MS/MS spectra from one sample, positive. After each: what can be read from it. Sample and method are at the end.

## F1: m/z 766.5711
strong (>30%): 184.0734 [C5H15NO4P+]
medium (5-30%): 86.0964 [C5H12N+] 124.9997 [C2H6O4P+] 146.9819
weak (<5%): 57.0703 60.0815 71.0864 81.0705 85.1019 184.0505 185.0772 707.5012 709.5223
Identity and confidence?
Tentative composition C44H81NO7P+. (p = 0.79). Elutes at 442 s.

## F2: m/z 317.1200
strong (>30%): 113.0596 [C6H9O2+] 317.1198 [C12H22NaO8+ precursor]
weak (<5%): 55.0186 [C3H3O+] 72.0056 90.9771 91.9262 130.1366 176.0838 245.0522 312.9600
What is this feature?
Tentative composition C12H22NaO8+. This ion alone may not settle the call. (p = 0.83). Elutes at 442 s.

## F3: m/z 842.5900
strong (>30%): 86.0965 [C5H12N+] 146.9818 184.0735 [C5H15NO4P+]
medium (5-30%): 57.0707 [C4H9+] 69.0707 [C5H9+] 71.0861 [C5H11+] 81.0706 [C6H9+] 85.1015 [C6H13+] 95.0861 [C7H11+] 97.1020 [C7H13+]
weak (<5%): 55.0549 67.0549 [C5H7+] 71.9157 83.0861 97.0950 125.0008 [C2H6O4P+] 131.0002 161.1233 203.1308 350.0159 358.3326 [C21H44NO3+] 533.0055 706.2249
Best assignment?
A weak lead: PC 38:4;O2, C46H84NO10P, [M+H]+. (p = 0.56). Elutes at 442 s.

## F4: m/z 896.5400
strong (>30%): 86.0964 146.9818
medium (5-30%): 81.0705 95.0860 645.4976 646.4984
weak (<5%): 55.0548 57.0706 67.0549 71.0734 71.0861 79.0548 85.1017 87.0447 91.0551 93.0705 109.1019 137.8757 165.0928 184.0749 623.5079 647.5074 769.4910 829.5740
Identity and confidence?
By mass alone: 95.0860 C7H11+, 86.0964 C5H12N+, 81.0705 C6H9+. Elutes at 443 s.

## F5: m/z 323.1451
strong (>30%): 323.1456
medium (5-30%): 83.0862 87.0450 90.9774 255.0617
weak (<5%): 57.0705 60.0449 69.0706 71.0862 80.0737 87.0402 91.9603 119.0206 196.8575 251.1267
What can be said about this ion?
By mass alone: 87.0450 C4H7O2+, 83.0862 C6H11+, 71.0862 C5H11+, 69.0706 C5H9+, 60.0449 C2H6NO+, 57.0705 C4H9+. Elutes at 443 s.

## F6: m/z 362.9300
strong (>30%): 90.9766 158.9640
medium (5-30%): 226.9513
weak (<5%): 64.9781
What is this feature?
Likely salt cluster ion: C2H9O10SNa6+. (p = 0.97). Elutes at 445 s.

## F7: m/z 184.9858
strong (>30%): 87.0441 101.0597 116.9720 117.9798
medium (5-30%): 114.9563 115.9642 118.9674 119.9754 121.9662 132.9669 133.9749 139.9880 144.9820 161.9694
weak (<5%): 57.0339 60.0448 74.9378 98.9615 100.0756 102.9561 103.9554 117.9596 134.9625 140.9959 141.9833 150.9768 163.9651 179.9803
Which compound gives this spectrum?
Reads as inorganic or metal-containing ion. (p = 0.80). Elutes at 446 s.

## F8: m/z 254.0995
strong (>30%): 87.0441 [C4H7O2+] 172.0968 [C8H14NO3+ (C2H3NaO2 lost)]
medium (5-30%): 173.1001 194.0791 [C8H13NNaO3+ (C2H4O2 lost)]
weak (<5%): 57.0706 60.0453 69.0708 83.0865 86.0601 88.0480 101.0608 186.1154 212.2405
Which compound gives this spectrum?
[M+Na]+ of C10H17NO5; best candidate, uncertain: 2-[acetyl(2-acetyloxyethyl)amino]ethyl acetate, CC(=O)OCCN(CCOC(C)=O)C(C)=O. Class: Carboxylic acids and derivatives. (p = 0.65). Elutes at 447 s.
Structure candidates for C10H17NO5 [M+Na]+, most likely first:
2-[acetyl(2-acetyloxyethyl)amino]ethyl acetate, CC(=O)OCCN(CCOC(C)=O)C(C)=O (65%)
not listed (35%)

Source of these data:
Organism or sample type: Homo sapiens
Acquired on: Q Exactive
Preparation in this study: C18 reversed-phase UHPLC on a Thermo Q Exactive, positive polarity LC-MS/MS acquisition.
Method: C18 RP-UHPLC, positive mode, Q Exactive
Material: blood plasma
Project: ONR HumanStudy
MassIVE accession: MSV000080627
